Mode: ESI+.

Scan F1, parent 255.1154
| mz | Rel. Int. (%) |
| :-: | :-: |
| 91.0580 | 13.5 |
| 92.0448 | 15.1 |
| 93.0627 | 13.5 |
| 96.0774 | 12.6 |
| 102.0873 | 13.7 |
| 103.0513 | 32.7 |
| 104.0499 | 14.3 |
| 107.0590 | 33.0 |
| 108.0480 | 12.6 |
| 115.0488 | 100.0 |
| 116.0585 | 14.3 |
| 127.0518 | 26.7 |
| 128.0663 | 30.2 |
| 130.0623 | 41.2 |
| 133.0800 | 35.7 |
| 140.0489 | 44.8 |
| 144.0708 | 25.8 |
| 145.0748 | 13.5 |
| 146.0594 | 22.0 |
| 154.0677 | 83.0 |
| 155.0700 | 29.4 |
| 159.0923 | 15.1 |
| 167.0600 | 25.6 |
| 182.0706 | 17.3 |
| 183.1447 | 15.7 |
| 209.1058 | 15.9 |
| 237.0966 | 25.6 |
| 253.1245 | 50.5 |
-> Tentative composition C15H15N2O2+. A better scan would help confirm this. It comes off at 7.7 min.

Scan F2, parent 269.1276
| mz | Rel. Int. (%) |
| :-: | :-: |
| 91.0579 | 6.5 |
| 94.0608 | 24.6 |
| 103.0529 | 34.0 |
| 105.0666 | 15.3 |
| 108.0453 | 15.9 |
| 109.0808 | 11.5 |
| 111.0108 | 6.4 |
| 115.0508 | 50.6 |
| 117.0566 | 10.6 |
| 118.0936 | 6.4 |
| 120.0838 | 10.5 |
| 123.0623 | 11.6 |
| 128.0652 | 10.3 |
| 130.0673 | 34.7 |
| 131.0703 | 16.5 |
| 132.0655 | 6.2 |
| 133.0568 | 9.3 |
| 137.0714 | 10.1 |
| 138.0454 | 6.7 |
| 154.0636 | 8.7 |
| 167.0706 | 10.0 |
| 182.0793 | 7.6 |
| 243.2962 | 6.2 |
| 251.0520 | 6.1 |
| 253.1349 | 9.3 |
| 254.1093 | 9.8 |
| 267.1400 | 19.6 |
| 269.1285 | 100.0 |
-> Tentative composition C16H17N2O2+. It comes off at 7.7 min.

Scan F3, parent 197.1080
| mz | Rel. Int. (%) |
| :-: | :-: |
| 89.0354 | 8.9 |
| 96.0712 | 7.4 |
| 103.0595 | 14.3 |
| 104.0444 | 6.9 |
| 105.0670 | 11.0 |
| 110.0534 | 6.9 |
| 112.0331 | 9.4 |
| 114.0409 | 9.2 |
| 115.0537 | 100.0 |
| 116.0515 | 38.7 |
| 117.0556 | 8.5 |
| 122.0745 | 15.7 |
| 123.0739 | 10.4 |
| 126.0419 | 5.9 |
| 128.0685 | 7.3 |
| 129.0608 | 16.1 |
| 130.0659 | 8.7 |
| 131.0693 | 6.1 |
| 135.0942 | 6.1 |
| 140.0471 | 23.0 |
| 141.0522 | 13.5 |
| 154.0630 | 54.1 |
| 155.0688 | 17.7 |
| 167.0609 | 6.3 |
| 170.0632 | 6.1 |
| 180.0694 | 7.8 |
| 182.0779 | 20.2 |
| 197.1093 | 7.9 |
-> Likely formula C13H12N2 ([M+H]+, ion C13H13N2+). It comes off at 7.9 min.
Candidates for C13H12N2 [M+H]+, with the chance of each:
- Marinoquinoline G, Cc1c2nccc-2c2ccccc2n1C, p=0.18
- Ethylbeta-carboline, CCc1nccc2c1[nH]c1ccccc12, p=0.10
- something else, p=0.72
Peak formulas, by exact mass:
- m/z 167.0609 C11H7N2+ (loss of C2H6)
- m/z 154.0630 C11H8N+ (loss of C2H5N)
- m/z 140.0471 C10H6N+ (loss of C3H7N)
- m/z 130.0659 C9H8N+ (loss of C4H5N)
- m/z 115.0537 C9H7+ (loss of C4H6N2)

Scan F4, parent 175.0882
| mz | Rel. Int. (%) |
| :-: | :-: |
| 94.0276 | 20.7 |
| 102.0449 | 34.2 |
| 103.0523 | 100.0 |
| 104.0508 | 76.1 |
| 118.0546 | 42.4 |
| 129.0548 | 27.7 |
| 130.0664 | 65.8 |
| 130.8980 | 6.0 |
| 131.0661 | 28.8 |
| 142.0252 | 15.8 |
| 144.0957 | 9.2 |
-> Likely formula C10H10N2O ([M+H]+, ion C10H11N2O+). A better scan would help confirm this. It comes off at 7.9 min.
Candidates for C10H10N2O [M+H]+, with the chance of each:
- indole-3-acetamide, NC(=O)Cc1c[nH]c2ccccc12, p=0.35
- 3,3a,8,8a-Tetrahydropyrrolo[2,3-b]indol-2(1H)-one, O=C1CC2c3ccccc3NC2N1, p=0.03
- something else, p=0.62
Peak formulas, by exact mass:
- m/z 130.0664 C9H8N+ (loss of CH3NO)
- m/z 104.0508 C7H6N+ (loss of C3H5NO)
- m/z 103.0523 C8H7+ (loss of C2H4N2O)
- m/z 94.0276 C5H4NO+ (loss of C5H7N)

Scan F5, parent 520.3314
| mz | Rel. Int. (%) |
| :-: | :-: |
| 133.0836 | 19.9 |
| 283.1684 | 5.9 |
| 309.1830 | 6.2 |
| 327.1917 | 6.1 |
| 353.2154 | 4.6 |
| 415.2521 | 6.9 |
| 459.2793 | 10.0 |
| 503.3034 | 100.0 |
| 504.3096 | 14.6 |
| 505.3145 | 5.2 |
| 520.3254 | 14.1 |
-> Likely undecaethylene glycol, OCCOCCOCCOCCOCCOCCOCCOCCOCCOCCOCCO (C22H46O12, [M+NH4]+). Class: Organooxygen compounds. A better scan would help confirm this. It comes off at 7.9 min.
Candidates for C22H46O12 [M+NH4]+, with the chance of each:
- undecaethylene glycol, OCCOCCOCCOCCOCCOCCOCCOCCOCCOCCOCCO, p=0.75
- something else, p=0.25
Peak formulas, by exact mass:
- m/z 520.3254 precursor
- m/z 503.3034 C22H47O12+ (loss of NH3)
- m/z 459.2793 C20H43O11+ (piece *OCCOCCOCCOCCOCCOCCOCCOCCOCCOCCO)
- m/z 415.2521 C18H39O10+ (piece *OCCOCCOCCOCCOCCOCCOCCOCCOCCO)
- m/z 283.1684 C19H23O2+
- m/z 133.0836 C6H13O3+ (piece *CCOCCOCCO)

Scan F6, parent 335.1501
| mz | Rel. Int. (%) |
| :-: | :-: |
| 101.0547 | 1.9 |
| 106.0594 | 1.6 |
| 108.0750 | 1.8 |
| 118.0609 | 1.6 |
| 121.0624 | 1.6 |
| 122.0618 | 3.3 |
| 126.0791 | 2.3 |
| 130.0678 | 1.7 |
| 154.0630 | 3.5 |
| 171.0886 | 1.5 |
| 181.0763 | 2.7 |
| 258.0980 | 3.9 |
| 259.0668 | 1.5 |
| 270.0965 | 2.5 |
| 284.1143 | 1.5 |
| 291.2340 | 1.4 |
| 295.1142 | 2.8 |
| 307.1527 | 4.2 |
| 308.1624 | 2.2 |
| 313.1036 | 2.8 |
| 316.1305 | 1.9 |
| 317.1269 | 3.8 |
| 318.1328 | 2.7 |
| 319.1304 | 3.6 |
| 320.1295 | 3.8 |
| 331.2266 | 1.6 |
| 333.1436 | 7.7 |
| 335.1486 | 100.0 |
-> Precursor loses CO to 307.1527. Formula: undetermined. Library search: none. It comes off at 8.0 min.

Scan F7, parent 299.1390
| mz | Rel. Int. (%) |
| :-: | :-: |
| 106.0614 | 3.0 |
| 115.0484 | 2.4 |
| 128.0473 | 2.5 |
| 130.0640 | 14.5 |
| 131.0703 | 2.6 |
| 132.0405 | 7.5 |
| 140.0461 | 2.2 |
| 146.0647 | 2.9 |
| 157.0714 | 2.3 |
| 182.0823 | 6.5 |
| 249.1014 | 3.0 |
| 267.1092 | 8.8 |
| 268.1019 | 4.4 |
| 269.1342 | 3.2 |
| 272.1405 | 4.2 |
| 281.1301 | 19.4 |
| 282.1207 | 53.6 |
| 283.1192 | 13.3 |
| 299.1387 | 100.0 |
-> Likely formula C17H18N2O3 ([M+H]+, ion C17H19N2O3+). It comes off at 8.0 min.
Peak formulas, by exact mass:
- m/z 299.1387 precursor
- m/z 281.1301 C17H17N2O2+ (loss of H2O)
- m/z 267.1092 C16H15N2O2+ (loss of CH4O)
- m/z 249.1014 C16H13N2O+ (loss of CH6O2)
- m/z 130.0640 C9H8N+
- m/z 128.0473 C9H6N+
- m/z 115.0484 C4H7N2O2+

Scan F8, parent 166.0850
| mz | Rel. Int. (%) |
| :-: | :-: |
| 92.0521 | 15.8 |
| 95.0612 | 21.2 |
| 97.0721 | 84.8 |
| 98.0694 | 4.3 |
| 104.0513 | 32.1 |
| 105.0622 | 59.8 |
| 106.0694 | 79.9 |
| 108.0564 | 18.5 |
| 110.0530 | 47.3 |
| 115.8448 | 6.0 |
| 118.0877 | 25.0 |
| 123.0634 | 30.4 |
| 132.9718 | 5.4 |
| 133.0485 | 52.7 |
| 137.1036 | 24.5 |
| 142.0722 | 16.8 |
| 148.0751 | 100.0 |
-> Tentative composition C9H12NO2+. A better scan would help confirm this. Some main peaks are unassigned, so the spectrum may be mixed. It comes off at 8.0 min.

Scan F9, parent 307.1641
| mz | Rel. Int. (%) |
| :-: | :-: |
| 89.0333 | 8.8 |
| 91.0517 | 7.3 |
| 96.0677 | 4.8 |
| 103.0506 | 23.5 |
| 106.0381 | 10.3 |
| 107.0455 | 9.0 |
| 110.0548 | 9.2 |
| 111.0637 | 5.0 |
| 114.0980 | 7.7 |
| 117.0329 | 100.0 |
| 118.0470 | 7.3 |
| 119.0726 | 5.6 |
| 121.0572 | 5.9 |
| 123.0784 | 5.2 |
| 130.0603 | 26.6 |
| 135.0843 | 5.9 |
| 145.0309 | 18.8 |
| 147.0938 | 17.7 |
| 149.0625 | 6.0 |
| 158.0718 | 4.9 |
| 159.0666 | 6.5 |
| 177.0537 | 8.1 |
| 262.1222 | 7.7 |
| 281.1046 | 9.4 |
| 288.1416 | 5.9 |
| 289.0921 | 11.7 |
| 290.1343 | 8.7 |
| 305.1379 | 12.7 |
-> Tentatively COc1cc(C=CC(=O)NCCCCNC(C)=O)ccc1O or a related isomer (C16H22N2O4, [M+H]+). It comes off at 8.1 min.
Candidates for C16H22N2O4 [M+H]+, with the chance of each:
- COc1cc(C=CC(=O)NCCCCNC(C)=O)ccc1O, p=0.15
- something else, p=0.85
Peak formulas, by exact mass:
- m/z 290.1343 C16H20NO4+ (loss of NH3)
- m/z 177.0537 C10H9O3+
- m/z 123.0784 C8H11O+
- m/z 117.0329 C8H5O+
- m/z 107.0455 C2H7N2O3+
- m/z 103.0506 C3H7N2O2+
- m/z 91.0517 C2H7N2O2+
- m/z 89.0333 C2H5N2O2+

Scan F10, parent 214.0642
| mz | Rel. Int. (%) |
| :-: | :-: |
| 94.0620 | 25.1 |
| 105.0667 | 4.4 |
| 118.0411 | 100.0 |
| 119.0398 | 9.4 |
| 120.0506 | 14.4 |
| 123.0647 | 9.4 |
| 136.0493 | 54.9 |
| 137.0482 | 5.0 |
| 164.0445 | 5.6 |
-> Tentative formulas, best first: C8H12N3O2S+ (score 0.18, explains 82%). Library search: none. It comes off at 8.1 min.

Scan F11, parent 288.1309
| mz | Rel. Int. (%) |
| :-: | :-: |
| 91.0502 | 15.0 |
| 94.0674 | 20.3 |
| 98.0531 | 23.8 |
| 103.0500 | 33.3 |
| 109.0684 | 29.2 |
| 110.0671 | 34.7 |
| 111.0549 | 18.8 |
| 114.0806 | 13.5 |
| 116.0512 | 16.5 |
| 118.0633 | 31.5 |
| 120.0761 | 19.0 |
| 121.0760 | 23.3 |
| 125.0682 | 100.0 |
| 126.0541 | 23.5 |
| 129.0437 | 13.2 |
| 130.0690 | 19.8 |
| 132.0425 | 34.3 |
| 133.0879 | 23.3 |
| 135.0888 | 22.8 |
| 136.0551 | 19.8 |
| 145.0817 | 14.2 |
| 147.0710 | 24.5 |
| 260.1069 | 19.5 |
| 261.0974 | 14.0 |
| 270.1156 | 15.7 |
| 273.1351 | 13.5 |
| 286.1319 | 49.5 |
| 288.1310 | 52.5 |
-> Tentative composition C15H18N3O3+. A better scan would help confirm this. Some main peaks are unassigned, so the spectrum may be mixed. It comes off at 8.2 min.

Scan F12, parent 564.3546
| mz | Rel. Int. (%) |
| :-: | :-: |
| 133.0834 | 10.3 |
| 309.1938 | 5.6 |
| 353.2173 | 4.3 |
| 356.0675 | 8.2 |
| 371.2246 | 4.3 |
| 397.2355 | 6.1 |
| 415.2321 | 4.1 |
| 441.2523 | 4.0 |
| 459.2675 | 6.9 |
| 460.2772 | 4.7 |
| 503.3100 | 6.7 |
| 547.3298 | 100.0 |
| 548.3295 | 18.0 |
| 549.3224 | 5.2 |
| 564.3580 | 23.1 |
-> [M+NH4]+ of C24H50O13; best candidate, uncertain: dodecaethylene glycol, OCCOCCOCCOCCOCCOCCOCCOCCOCCOCCOCCOCCO. A better scan would help confirm this. It comes off at 8.2 min.
Candidates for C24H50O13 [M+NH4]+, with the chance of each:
- dodecaethylene glycol, OCCOCCOCCOCCOCCOCCOCCOCCOCCOCCOCCOCCO, p=0.64
- something else, p=0.36
Peak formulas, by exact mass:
- m/z 564.3580 precursor
- m/z 548.3295 C23H50NO13+ (loss of CH4)
- m/z 547.3298 C24H51O13+ (loss of NH3)
- m/z 460.2772 C19H42NO11+
- m/z 371.2246 C16H35O9+
- m/z 133.0834 C6H13O3+

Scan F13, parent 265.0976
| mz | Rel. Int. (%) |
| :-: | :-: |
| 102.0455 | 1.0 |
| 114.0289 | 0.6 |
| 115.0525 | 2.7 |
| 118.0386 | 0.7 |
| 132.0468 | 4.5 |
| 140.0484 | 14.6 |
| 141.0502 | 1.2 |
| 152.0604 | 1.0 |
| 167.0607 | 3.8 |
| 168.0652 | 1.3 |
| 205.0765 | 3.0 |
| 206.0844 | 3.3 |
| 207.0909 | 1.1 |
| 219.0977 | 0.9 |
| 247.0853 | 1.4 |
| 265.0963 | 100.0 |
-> Likely formula C16H12N2O2 ([M+H]+, ion C16H13N2O2+). It comes off at 8.5 min.
Candidates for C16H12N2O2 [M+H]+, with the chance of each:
- Perlolyrine, OCc1ccc(-c2nccc3c2[nH]c2ccccc23)o1, p=0.23
- OCc1ccc(-c2nccc3[nH]c4ccccc4c23)o1, p=0.07
- something else, p=0.70
Peak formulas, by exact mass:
- m/z 265.0963 precursor
- m/z 247.0853 C16H11N2O+ (loss of H2O)
- m/z 207.0909 C14H11N2+ (loss of C2H2O2)
- m/z 205.0765 C14H9N2+ (loss of C2H4O2)
- m/z 167.0607 C11H7N2+ (loss of C5H6O2)
- m/z 140.0484 C10H6N+
- m/z 115.0525 C9H7+

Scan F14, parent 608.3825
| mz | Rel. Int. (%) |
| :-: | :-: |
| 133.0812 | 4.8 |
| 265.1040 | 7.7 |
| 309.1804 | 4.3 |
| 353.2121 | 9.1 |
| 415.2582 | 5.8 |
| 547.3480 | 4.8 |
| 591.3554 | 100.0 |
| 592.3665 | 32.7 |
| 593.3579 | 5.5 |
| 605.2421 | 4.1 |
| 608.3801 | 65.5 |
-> Likely HO-PEG13-OH, OCCOCCOCCOCCOCCOCCOCCOCCOCCOCCOCCOCCOCCO (C26H54O14, [M+NH4]+). It comes off at 8.5 min.
Candidates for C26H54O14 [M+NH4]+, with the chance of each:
- HO-PEG13-OH, OCCOCCOCCOCCOCCOCCOCCOCCOCCOCCOCCOCCOCCO, p=0.71
- something else, p=0.29
Peak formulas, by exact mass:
- m/z 608.3801 precursor
- m/z 591.3554 C26H55O14+ (loss of NH3)
- m/z 309.1804 C21H25O2+
- m/z 265.1040 C14H17O5+

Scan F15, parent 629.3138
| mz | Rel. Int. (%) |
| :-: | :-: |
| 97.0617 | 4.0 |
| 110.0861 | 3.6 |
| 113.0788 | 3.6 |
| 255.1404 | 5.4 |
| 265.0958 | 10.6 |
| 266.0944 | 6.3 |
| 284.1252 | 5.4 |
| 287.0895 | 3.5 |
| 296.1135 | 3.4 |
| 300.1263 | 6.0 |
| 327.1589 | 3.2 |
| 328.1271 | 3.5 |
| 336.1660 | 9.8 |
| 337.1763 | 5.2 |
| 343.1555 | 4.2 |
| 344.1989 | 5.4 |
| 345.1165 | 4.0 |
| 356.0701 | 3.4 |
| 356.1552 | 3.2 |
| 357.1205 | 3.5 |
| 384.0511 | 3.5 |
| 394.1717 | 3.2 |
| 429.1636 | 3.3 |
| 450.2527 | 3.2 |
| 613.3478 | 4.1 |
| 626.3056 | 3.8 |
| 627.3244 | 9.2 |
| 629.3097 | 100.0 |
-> [M+K]+ of C26H54O14; best candidate, uncertain: HO-PEG13-OH, OCCOCCOCCOCCOCCOCCOCCOCCOCCOCCOCCOCCOCCO. This ion alone may not settle the call. It comes off at 8.6 min.
Peak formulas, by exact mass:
- m/z 629.3097 precursor
- m/z 345.1165 C15H21O9+
- m/z 265.0958 C16H18KO+
- m/z 255.1404 C10H23O7+

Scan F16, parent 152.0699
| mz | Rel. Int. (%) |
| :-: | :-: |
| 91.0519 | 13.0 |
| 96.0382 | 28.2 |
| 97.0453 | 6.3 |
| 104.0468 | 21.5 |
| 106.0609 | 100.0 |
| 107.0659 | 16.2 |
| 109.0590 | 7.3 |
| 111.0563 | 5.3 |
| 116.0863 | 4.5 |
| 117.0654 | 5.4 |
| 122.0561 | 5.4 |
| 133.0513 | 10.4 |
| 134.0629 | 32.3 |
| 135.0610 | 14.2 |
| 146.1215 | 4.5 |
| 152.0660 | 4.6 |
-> Likely formula C8H9NO2 ([M+H]+, ion C8H10NO2+). It comes off at 8.6 min.

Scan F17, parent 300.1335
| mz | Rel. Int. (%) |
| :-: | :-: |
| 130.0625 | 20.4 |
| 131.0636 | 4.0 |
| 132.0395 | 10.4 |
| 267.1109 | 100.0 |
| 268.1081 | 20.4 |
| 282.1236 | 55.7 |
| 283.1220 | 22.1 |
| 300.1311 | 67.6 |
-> Likely formula C16H17N3O3 ([M+H]+, ion C16H18N3O3+). It comes off at 8.7 min.

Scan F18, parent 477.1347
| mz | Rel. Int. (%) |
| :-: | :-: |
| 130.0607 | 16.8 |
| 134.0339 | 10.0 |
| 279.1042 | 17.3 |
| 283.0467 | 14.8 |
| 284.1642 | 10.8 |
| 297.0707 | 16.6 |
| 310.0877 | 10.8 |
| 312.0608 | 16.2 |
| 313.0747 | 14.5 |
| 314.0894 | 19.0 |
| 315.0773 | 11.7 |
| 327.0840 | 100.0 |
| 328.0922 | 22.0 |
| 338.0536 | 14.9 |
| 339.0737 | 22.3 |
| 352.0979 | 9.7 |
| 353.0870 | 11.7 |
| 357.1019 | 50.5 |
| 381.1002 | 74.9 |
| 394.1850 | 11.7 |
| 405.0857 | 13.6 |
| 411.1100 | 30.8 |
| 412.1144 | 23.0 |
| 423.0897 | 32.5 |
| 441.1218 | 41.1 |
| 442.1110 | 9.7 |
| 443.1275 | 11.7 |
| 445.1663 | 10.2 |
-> Likely formula C23H24O11 ([M+H]+, ion C23H25O11+). Class: Flavonoids. A better scan would help confirm this. It comes off at 8.7 min.
Peak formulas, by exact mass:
- m/z 423.0897 C19H19O11+ (loss of C4H6)
- m/z 411.1100 C22H19O8+ (loss of CH6O3)
- m/z 353.0870 C16H17O9+
- m/z 327.0840 C18H15O6+
- m/z 313.0747 C10H17O11+
- m/z 283.0467 C12H11O8+
- m/z 279.1042 C11H19O8+

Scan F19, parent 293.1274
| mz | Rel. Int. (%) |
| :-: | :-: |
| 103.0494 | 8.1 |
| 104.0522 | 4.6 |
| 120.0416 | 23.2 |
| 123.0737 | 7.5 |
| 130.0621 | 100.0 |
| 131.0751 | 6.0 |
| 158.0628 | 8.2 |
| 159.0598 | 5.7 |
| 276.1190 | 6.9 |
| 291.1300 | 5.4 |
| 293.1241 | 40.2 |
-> Tentative composition C18H17N2O2+. A better scan would help confirm this. Some main peaks are unassigned, so the spectrum may be mixed. It comes off at 8.7 min.

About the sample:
Organism: Bacteria (unidentified marine isolate)
Mass spectrometer: micrOTOF-Q II
Study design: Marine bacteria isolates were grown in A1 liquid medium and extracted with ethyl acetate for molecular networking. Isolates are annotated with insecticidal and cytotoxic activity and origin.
Extract: ethyl acetate
Material: bacterial culture extract
Method: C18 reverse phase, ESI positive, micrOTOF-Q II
Insecticidal activity class: C
Medium: A1 liquid medium
Dataset: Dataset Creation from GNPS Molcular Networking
